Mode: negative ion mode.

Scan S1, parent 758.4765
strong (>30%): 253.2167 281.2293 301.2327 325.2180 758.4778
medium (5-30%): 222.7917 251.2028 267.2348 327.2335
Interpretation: Likely formula C43H70NO8P ([M-H]-, ion C43H69NO8P-). It comes off at 414 s. Energy setting: 25.

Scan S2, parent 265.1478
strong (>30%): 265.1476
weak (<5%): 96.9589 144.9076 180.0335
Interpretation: Ion formula probably C12H25O4S-. It comes off at 416 s. Energy setting: 25.

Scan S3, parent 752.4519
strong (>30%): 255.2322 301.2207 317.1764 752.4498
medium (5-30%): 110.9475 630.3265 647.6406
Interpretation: Ion formula probably C40H67NO10P-. It comes off at 416 s. Energy setting: 25.

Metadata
Species: Mus musculus
Instrument: Thermo Q Exactive Plus Orbitrap
Material: liver
Genotype: wild type
Treatment: 24 h fasting, no NAC
Method: negative mode, reversed phase C18
Sample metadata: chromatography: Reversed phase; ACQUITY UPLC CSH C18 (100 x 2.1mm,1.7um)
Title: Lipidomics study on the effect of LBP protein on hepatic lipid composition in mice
